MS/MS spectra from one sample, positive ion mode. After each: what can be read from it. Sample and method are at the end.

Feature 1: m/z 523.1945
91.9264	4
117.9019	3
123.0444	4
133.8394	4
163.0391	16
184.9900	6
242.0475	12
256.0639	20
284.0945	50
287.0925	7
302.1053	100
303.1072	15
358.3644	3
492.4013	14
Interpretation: Tentative formulas, best first: C21H35N2O11S+ 0.56. Assuming C21H35N2O11S+: peaks explained: 302.1053 C13H20NO5S+, 287.0925 C16H15O5+, 284.0945 C13H18NO4S+, 256.0639 C11H14NO4S+, 242.0475 C10H12NO4S+, 184.9900 C7H5O4S+, 163.0391 C9H7O3+. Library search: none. Retention time: 2.7 min.

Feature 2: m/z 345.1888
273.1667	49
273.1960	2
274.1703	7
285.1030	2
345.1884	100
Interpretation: Tentative formulas, best first: C21H29O2S+ 0.08. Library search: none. Retention time: 2.9 min.

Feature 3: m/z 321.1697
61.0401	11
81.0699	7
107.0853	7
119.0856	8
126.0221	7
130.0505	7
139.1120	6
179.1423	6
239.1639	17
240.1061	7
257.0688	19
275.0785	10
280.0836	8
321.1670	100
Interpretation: Small ions: 139.1120 C9H15O+, 130.0505 C5H8NO3+, 119.0856 C9H11+, 107.0853 C8H11+, 81.0699 C6H9+. Formula: undetermined. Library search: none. Retention time: 2.9 min.

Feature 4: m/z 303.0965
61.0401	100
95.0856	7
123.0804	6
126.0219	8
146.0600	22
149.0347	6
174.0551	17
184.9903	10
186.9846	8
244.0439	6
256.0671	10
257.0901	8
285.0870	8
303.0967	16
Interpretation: Precursor loses C5H7NO3 to 174.0551. Tentative formulas, best first: C15H15N2O5+ 0.71. The first would be C15H14N2O5 as [M+H]+. Assuming C15H15N2O5+: main product ions: 285.0870 C15H13N2O4+, 174.0551 C10H8NO2+, 149.0347 C7H5N2O2+, 146.0600 C9H8NO+, 123.0804 C8H11O+, 95.0856 C7H11+. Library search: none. Retention time: 2.9 min.

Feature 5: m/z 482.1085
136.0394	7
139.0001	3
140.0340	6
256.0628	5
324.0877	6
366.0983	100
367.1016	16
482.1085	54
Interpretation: Small ions: 140.0340 C6H6NO3+. Tentative formulas, best first: C19H25NNaO10S+ 0.12. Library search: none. Retention time: 2.9 min.

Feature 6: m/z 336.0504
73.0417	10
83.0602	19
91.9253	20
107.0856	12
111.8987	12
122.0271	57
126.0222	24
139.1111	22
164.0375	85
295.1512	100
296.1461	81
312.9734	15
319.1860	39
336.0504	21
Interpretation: Small ions: 107.0856 C8H11+, 83.0602 C4H7N2+. Formula: undetermined. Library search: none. Retention time: 3.0 min.

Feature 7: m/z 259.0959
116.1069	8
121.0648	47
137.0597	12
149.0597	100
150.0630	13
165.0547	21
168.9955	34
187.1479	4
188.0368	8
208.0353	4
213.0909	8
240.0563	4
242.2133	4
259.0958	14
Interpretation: Likely O-Desmethylangolensin, CC(C(=O)c1ccc(O)cc1O)c1ccc(O)cc1 (C15H14O4, [M+H]+). A better scan would help confirm this. Estimated probability 0.85. Retention time: 3.1 min.
Peaks:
121.0648 C8H9O+ (*C(C)c1ccc(O)cc1)
137.0597 C8H9O2+ loss of C7H6O2
149.0597 C9H9O2+ (*C(=O)C(C)c1ccc(O)cc1)
165.0547 C9H9O3+ (*C(C)C(=O)c1ccc(O)cc1O)
213.0909 C14H13O2+ loss of CH2O2
259.0958 C15H15O4+ precursor
Chance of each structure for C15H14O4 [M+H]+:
O-Desmethylangolensin, CC(C(=O)c1ccc(O)cc1O)c1ccc(O)cc1: 0.85
other: 0.15

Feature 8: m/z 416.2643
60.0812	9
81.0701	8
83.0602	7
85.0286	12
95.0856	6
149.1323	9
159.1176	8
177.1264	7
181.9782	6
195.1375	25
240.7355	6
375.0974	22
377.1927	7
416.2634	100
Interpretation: Small ions: 149.1323 C11H17+, 95.0856 C7H11+, 85.0286 C4H5O2+, 83.0602 C4H7N2+, 81.0701 C6H9+, 60.0812 C3H10N+. Often a marker: 85.0286 (the acylcarnitine marker); isomers are possible. Formula: undetermined. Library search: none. Retention time: 3.1 min.

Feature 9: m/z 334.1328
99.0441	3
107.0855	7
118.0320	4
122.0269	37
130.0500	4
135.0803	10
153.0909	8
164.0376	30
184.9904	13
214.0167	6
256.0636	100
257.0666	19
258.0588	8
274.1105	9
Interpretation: Small ions: 135.0803 C9H11O+, 107.0855 C8H11+. Tentative formulas, best first: C14H24NO6S+ 0.09. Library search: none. Retention time: 3.2 min.

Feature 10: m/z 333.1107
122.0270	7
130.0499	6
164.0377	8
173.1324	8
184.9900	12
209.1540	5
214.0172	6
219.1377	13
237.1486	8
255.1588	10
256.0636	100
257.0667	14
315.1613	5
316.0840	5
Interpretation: Ion C13H21N2O6S+, likely [M+NH4]+ of C13H17NO6S; structure open. Estimated probability 0.87. Retention time: 3.2 min.
Peaks:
122.0270 C3H8NO2S+
130.0499 C5H8NO3+
164.0377 C5H10NO3S+ loss of C8H11NO3
173.1324 C13H17+ loss of H4N2O6S
184.9900 C7H5O4S+ loss of C6H16N2O2
214.0172 C8H8NO4S+ loss of C5H13NO2
256.0636 C11H14NO4S+ loss of C2H7NO2
316.0840 C13H18NO6S+ loss of NH3

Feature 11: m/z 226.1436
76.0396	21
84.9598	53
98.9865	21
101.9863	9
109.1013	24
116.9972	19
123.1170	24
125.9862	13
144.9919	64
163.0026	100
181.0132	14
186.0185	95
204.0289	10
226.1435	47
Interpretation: Best ion formula, uncertain: C12H20NO3+. Another ion of the same compound would help confirm this. Much of the strong signal is not assigned to this ion. Retention time: 3.2 min.

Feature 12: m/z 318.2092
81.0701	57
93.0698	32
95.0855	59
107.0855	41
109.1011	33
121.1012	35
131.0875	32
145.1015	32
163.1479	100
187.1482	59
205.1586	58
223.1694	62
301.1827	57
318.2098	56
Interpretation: Ion C16H32NO3S+, likely [M+NH4]+ of C16H28O3S; structure open. Estimated probability 0.82. Retention time: 3.3 min.
Peaks:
81.0701 C6H9+
93.0698 C7H9+
95.0855 C7H11+
107.0855 C8H11+
109.1011 C8H13+
121.1012 C9H13+ loss of C7H19NO3S
145.1015 C11H13+ loss of C5H19NO3S
163.1479 C12H19+ loss of C4H13NO3S
187.1482 C14H19+ loss of C2H13NO3S
205.1586 C14H21O+ loss of C2H11NO2S
223.1694 C14H23O2+ loss of C2H9NOS
301.1827 C16H29O3S+ loss of NH3
318.2098 C16H32NO3S+ precursor

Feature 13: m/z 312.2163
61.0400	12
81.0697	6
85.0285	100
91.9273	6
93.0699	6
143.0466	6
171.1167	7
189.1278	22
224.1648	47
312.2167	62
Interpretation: Best ion formula, uncertain: C17H30NO4+. Estimated probability 0.51. Retention time: 3.3 min.
Peaks:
81.0697 C6H9+
85.0285 C4H5O2+
93.0699 C7H9+
171.1167 C13H15+ loss of C4H15NO4
224.1648 C13H22NO2+ loss of C4H8O2
312.2167 C17H30NO4+ precursor

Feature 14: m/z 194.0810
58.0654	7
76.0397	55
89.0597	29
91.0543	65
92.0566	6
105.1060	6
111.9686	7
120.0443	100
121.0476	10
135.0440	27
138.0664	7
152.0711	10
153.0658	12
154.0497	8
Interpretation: Tentatively Phenylacetylglycine, O=C(O)CNC(=O)Cc1ccccc1 or a related isomer (C10H11NO3, [M+H]+). Estimated probability 0.55. Retention time: 3.3 min.
Peaks:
58.0654 C3H8N+ loss of C7H4O3
76.0397 C2H6NO2+ loss of C8H6O
89.0597 C4H9O2+ loss of C6H3NO
91.0543 C7H7+ loss of C3H5NO3
120.0443 C7H6NO+ loss of C3H6O2
135.0440 C8H7O2+ loss of C2H5NO
152.0711 C8H10NO2+ loss of C2H2O
154.0497 C7H8NO3+ loss of C3H4
Chance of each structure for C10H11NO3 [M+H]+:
Phenylacetylglycine, O=C(O)CNC(=O)Cc1ccccc1: 0.34
other: 0.66

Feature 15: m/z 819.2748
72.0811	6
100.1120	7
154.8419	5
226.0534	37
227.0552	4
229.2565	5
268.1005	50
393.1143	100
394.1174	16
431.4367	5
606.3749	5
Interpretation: Small ions: 100.1120 C6H14N+, 72.0811 C4H10N+. Formula: undetermined. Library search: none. Retention time: 3.4 min.

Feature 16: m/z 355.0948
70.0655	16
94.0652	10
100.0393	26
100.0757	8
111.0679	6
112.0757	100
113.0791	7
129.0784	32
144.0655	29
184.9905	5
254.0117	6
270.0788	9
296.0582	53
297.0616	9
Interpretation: Small ions: 144.0655 C6H10NO3+, 112.0757 C6H10NO+, 100.0757 C5H10NO+, 100.0393 C4H6NO2+, 94.0652 C6H8N+, 70.0655 C4H8N+. Often a marker: 70.0655 (proline immonium); isomers are possible. Tentative formulas, best first: C15H19N2O6S+ 0.38. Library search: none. Retention time: 3.5 min.

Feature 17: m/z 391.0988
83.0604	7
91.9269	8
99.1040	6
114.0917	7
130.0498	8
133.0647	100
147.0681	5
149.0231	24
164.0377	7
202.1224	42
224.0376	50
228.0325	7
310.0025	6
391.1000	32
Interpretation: Small ions: 130.0498 C5H8NO3+, 114.0917 C6H12NO+, 83.0604 C4H7N2+. Tentative formulas, best first: C17H20N4O3PS+ 0.47. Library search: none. Retention time: 3.5 min.

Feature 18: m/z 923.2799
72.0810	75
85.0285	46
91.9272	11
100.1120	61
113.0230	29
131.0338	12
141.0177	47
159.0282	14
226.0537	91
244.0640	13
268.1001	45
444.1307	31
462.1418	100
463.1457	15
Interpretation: The ion at 462.1418 would be the monomer if this is a proton-bound dimer. Small ions: 113.0230 C5H5O3+, 100.1120 C6H14N+, 85.0285 C4H5O2+, 72.0810 C4H10N+. Formula: undetermined. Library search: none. Retention time: 3.5 min.

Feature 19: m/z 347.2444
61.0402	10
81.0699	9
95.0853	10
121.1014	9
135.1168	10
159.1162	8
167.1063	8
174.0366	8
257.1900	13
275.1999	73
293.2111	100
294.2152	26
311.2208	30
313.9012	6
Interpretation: Ion C18H35O6+, likely [M+H]+ of C18H34O6; structure open. Estimated probability 0.90. Retention time: 3.7 min.
Peaks:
81.0699 C6H9+
95.0853 C7H11+
121.1014 C9H13+
135.1168 C10H15+
159.1162 C12H15+ loss of C6H20O6
167.1063 C10H15O2+ loss of C8H20O4
257.1900 C18H25O+ loss of H10O5
275.1999 C18H27O2+ loss of H8O4
293.2111 C18H29O3+ loss of 3 H2O
311.2208 C18H31O4+ loss of 2 H2O
Chance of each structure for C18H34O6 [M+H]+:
Phloionic acid, O=C(O)CCCCCCCC(O)C(O)CCCCCCCC(=O)O: 0.30
other: 0.70

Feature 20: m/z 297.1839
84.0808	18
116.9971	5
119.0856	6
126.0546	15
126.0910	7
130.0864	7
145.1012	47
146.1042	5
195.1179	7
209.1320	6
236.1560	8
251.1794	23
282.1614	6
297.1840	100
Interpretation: Precursor loses CH2O2 to 251.1794. Small ions: 145.1012 C11H13+, 119.0856 C9H11+, 84.0808 C5H10N+. Often a marker: 84.0808 (lysine or pipecolate immonium); isomers are possible. Formula: undetermined. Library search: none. Retention time: 3.7 min.

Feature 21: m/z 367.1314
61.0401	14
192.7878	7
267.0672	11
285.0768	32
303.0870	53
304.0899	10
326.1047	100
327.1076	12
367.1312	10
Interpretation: Tentative formulas, best first: C19H20N4O2P+ 0.09. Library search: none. Retention time: 3.8 min.

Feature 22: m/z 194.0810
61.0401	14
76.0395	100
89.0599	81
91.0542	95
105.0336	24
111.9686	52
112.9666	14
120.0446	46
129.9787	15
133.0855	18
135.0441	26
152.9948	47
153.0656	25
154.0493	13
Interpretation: Tentatively Phenylacetylglycine, O=C(O)CNC(=O)Cc1ccccc1 or a related isomer (C10H11NO3, [M+H]+). Estimated probability 0.57. Retention time: 4.1 min.
Peaks:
76.0395 C2H6NO2+ loss of C8H6O
89.0599 C4H9O2+ loss of C6H3NO
91.0542 C7H7+ loss of C3H5NO3
105.0336 C7H5O+ loss of C3H7NO2
120.0446 C7H6NO+ loss of C3H6O2
135.0441 C8H7O2+ loss of C2H5NO
154.0493 C7H8NO3+ loss of C3H4
Chance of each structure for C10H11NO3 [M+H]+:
Phenylacetylglycine, O=C(O)CNC(=O)Cc1ccccc1: 0.36
other: 0.64

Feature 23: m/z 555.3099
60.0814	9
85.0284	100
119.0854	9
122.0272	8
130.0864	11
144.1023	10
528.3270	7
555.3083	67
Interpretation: Best ion formula, uncertain: C28H47N2O7S+. Estimated probability 0.59. Retention time: 4.2 min.
Peaks:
60.0814 C3H10N+
85.0284 C4H5O2+
119.0854 C9H11+
122.0272 C3H8NO2S+
130.0864 C6H12NO2+
144.1023 C7H14NO2+
555.3083 C28H47N2O7S+ precursor

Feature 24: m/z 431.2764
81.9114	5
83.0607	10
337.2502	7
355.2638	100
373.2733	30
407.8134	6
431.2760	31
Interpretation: Tentatively cholic acid, CC(CCC(=O)O)C1CCC2C3C(O)CC4CC(O)CCC4(C)C3CC(O)C12C (C24H40O5, [M+Na]+). Estimated probability 0.58. Retention time: 4.3 min.
Peaks:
337.2502 C22H34NaO+ loss of C2H6O4
355.2638 C24H35O2+ loss of H5NaO3
373.2733 C24H37O3+ loss of H3NaO2
431.2760 C24H40NaO5+ precursor
Chance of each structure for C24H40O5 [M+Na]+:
cholic acid, CC(CCC(=O)O)C1CCC2C3C(O)CC4CC(O)CCC4(C)C3CC(O)C12C: 0.58
avicholic acid, CC(CCC(=O)O)C1C(O)CC2C3C(O)CC4CC(O)CCC4(C)C3CCC21C: 0.07
3alpha,11beta,12beta-Trihydroxy-5beta-cholan-24-oic Acid, CC(CCC(=O)O)C1CCC2C3CCC4CC(O)CCC4(C)C3C(O)C(O)C12C: 0.05
1,3,12-Trihydroxycholan-24-oic acid, CC(CCC(=O)O)C1CCC2C3CCC4CC(O)CC(O)C4(C)C3CC(O)C12C: 0.04
CC(CCC(=O)O)C1CC2C3C(O)CC4CC(O)CCC4(C)C3CC(O)C2(C)C1: 0.04
other: 0.22

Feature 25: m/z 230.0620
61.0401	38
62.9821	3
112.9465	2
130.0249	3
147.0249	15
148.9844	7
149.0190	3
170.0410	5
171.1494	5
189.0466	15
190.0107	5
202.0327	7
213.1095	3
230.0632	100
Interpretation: Precursor loses C2H4O2 to 170.0410. Formula: undetermined. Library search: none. Retention time: 4.5 min.

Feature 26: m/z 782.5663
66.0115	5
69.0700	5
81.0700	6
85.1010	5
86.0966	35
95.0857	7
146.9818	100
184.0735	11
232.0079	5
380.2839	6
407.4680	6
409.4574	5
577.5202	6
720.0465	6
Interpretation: Likely the lipid PC 34:1 (C42H82NO8P, [M+Na]+). Estimated probability 0.89. Retention time: 5.1 min.
Peaks:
69.0700 C5H9+
81.0700 C6H9+
85.1010 C6H13+
86.0966 C5H12N+
95.0857 C7H11+
146.9818 C2H5NaO4P+
577.5202 C37H69O4+

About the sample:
Organism: Rattus norvegicus
MS platform: Q Exactive
Preparation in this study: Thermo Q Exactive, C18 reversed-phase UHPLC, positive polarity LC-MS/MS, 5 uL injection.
Study design: Rat plasma and urine were profiled by untargeted LC-MS/MS to study gut microbiome metabolites that are cleared by renal organic anion transporters. The runs include plasma and urine samples from rats, blanks, standard mixes, resuspension solvent and wash runs.
Method: C18 RP-UHPLC, Q Exactive, positive mode
Material: urine
Repository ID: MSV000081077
